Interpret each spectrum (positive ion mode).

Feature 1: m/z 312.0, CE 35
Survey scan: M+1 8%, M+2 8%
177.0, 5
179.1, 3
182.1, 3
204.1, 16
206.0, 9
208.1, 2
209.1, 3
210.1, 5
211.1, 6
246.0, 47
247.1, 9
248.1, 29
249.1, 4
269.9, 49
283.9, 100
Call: Likely metal adduct ion. A better scan would help confirm this. Confidence 0.69. Retention time: 55.7 min.

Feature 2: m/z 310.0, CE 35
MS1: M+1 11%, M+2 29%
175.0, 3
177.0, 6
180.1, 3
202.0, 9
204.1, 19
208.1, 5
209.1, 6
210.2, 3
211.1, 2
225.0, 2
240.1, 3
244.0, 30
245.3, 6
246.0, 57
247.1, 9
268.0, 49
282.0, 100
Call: Likely inorganic or metal-containing ion. A better scan would help confirm this. Confidence 0.78. Retention time: 55.7 min.

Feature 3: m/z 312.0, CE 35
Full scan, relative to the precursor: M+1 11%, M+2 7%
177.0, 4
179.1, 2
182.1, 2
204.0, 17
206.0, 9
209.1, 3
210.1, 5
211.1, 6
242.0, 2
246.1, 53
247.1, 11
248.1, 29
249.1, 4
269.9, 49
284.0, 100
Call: Likely inorganic or metal-containing ion. A better scan would help confirm this. Confidence 0.78. Retention time: 55.7 min.

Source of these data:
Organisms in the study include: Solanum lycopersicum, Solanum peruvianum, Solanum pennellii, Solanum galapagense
Acquired on: LTQ-FT (Thermo Fisher Scientific)
Sample metadata: organism: Solanum peruvianum; tissue: fruit; cultivar: LA3858
Data set: Comparison of fruit metabolites among tomato varieties 2
